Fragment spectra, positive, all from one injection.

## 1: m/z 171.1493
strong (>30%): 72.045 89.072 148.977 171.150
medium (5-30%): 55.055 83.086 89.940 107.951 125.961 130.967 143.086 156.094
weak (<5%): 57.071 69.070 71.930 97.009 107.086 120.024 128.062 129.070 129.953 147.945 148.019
C9H19N2O+; most likely C9H18N2O as [M+H]+. No structure assigned. RT 8.2 min.
Fragment ions: 171.150: C9H19N2O+ precursor | 89.072: C3H9N2O+ loss of C6H10 | 83.086: C6H11+ loss of C3H8N2O | 72.045: C3H6NO+ loss of C6H13N | 69.070: C5H9+ loss of C4H10N2O | 55.055: C4H7+ loss of C5H12N2O
Ranked candidates for C9H18N2O [M+H]+: 3-Cyclohexyl-1,1-dimethylurea, CN(C)C(=O)NC1CCCCC1: 0.49 | something else: 0.51

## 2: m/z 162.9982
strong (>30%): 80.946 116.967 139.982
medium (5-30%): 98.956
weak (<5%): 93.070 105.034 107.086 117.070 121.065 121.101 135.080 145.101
Likely inorganic or metal-containing ion. RT 8.2 min.

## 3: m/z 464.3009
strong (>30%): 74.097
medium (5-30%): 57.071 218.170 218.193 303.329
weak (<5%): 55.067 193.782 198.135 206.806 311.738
Ion formula probably C26H42NO6+. A better scan would help confirm this. RT 8.2 min.
Fragment ions: 74.097: C4H12N+ | 57.071: C4H9+

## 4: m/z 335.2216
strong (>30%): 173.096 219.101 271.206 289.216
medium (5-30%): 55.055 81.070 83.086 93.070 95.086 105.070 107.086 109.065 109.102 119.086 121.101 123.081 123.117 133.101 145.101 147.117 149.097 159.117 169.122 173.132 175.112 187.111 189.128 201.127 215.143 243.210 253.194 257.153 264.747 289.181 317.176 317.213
C20H31O4+; most likely C20H30O4 as [M+H]+. No structure assigned. RT 8.2 min.
Fragment ions: 317.213: C20H29O3+ loss of H2O | 289.181: C18H25O3+ loss of C2H6O | 271.206: C19H27O+ loss of CH2O2 + H2O | 219.101: C13H15O3+ loss of C7H16O | 215.143: C15H19O+ loss of C5H12O3 | 189.128: C13H17O+ loss of C7H14O3 | 175.112: C12H15O+ loss of C8H16O3 | 173.132: C13H17+ loss of C7H14O4 | 173.096: C12H13O+ loss of C8H18O3 | 169.122: C10H17O2+ loss of C10H14O2 | 159.117: C12H15+ loss of C8H16O4 | 149.097: C10H13O+ loss of C10H18O3 | 147.117: C11H15+ loss of C9H16O4 | 145.101: C11H13+ loss of C9H18O4 | 133.101: C10H13+ | 123.117: C9H15+ | 123.081: C8H11O+ | 121.101: C9H13+ | 119.086: C9H11+ | 109.102: C8H13+ | 109.065: C7H9O+ | 107.086: C8H11+ | 105.070: C8H9+ | 95.086: C7H11+ | 93.070: C7H9+ | 83.086: C6H11+ | 81.070: C6H9+ | 55.055: C4H7+

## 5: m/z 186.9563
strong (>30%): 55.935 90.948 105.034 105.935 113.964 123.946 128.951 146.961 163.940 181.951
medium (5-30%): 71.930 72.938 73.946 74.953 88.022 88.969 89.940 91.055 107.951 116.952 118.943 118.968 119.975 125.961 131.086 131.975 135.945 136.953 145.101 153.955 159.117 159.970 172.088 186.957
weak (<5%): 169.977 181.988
Likely inorganic or metal-containing ion. RT 8.3 min.

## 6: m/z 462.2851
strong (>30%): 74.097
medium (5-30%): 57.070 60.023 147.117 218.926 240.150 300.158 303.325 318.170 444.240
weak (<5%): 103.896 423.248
Ion formula probably C26H40NO6+. A better scan would help confirm this. RT 8.3 min.
Fragment ions: 318.170: C18H24NO4+ loss of C8H16O2 | 147.117: C11H15+ | 74.097: C4H12N+ | 57.070: C4H9+

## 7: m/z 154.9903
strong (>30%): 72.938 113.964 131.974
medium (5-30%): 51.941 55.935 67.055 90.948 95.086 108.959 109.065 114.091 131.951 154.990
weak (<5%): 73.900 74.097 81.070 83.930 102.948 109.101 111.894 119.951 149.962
Likely inorganic or metal-containing ion. RT 8.3 min.

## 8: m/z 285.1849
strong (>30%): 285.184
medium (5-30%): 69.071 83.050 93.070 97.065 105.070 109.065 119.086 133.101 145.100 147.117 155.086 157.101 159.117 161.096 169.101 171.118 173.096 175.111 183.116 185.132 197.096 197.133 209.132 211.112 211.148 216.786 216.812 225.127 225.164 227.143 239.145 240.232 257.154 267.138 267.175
Ion formula C19H25O2+; adduct and structure open. RT 8.4 min.
Fragment ions: 285.184: C19H25O2+ precursor | 267.175: C19H23O+ loss of H2O | 257.154: C17H21O2+ loss of C2H4 | 239.145: C17H19O+ loss of C2H6O | 227.143: C16H19O+ loss of C3H6O | 225.164: C17H21+ loss of C2H4O2 | 211.112: C15H15O+ loss of C4H10O | 209.132: C16H17+ loss of C3H8O2 | 197.133: C15H17+ loss of C4H8O2 | 185.132: C14H17+ loss of C5H8O2 | 173.096: C12H13O+ loss of C7H12O | 171.118: C13H15+ loss of C6H10O2 | 169.101: C13H13+ loss of C6H12O2 | 161.096: C11H13O+ loss of C8H12O | 159.117: C12H15+ loss of C7H10O2 | 157.101: C12H13+ loss of C7H12O2 | 155.086: C12H11+ loss of C7H14O2 | 147.117: C11H15+ loss of C8H10O2 | 133.101: C10H13+ loss of C9H12O2 | 119.086: C9H11+ loss of C10H14O2 | 109.065: C7H9O+ loss of C12H16O | 105.070: C8H9+ loss of C11H16O2 | 97.065: C6H9O+ loss of C13H16O | 93.070: C7H9+ loss of C12H16O2 | 83.050: C5H7O+ | 69.071: C5H9+
Ranked candidates: Androsta-4,6-diene-3,17-dione, CC12CCC3C(C=CC4=CC(=O)CCC43C)C1CCC2=O as [M+H]+: 0.25 | 6beta-hydroxyandrost-4-ene-3,17-dione, CC12CCC3C(CC(O)C4=CC(=O)CCC43C)C1CCC2=O as [M+H-H2O]+: 0.04 | CC12CCC3C4(C)CCC(=O)C=C4CCC3(O)C1CCC2=O as [M+H-H2O]+: 0.03 | something else: 0.68

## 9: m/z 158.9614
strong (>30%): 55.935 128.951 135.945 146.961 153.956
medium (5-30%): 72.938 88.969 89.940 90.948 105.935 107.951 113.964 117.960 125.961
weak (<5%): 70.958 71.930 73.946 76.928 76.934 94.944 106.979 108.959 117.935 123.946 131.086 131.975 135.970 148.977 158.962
Likely inorganic or metal-containing ion. RT 8.4 min.

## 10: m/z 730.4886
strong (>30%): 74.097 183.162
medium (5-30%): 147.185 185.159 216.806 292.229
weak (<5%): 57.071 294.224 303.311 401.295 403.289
By mass alone: 74.097 C4H12N+. Tentative formulas, best first: C42H68NO9+ (49% of fragment height). RT 8.4 min.

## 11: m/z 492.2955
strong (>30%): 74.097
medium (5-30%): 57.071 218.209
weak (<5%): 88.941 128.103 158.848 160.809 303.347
By mass alone: 74.097 C4H12N+. Tentative formulas, best first: C27H42NO7+ (37% of fragment height). RT 8.4 min.

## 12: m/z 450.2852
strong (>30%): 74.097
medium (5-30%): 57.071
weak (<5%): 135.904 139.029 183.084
Ion formula probably C25H40NO6+. A better scan would help confirm this. RT 8.4 min.
Fragment ions: 57.071: C4H9+

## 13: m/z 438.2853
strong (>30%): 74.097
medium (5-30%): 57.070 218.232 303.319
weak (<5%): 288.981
Ion formula probably C24H40NO6+. A better scan would help confirm this. RT 8.5 min.
Fragment ions: 74.097: C4H12N+ | 57.070: C4H9+

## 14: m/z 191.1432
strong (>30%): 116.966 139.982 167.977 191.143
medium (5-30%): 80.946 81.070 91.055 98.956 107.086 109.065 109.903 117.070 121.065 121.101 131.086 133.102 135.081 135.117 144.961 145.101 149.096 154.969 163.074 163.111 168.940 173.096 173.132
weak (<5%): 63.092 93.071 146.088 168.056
Ion formula C13H19O+; adduct and structure open. A better scan would help confirm this. Much of the strong signal is not assigned to this ion. RT 8.5 min.

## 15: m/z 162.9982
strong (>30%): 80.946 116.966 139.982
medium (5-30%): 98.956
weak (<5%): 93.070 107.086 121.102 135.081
Likely inorganic or metal-containing ion. RT 8.5 min.

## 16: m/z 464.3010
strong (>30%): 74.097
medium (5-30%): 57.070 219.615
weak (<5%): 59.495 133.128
Ion formula probably C26H42NO6+. A better scan would help confirm this. RT 8.5 min.
Fragment ions: 74.097: C4H12N+ | 57.070: C4H9+

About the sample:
Source given for the study: environmental samples
Acquired on: Q Exactive HF
Preparation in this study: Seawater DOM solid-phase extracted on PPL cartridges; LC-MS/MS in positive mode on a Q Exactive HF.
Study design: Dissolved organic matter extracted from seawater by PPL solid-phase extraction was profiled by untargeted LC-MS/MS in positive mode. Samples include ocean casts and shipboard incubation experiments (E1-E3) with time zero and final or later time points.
Run details: setting: ocean cast 67; extract: PPL solid-phase extraction; material: seawater dissolved organic matter; method: LC-MS/MS positive mode, Q Exactive HF
Title: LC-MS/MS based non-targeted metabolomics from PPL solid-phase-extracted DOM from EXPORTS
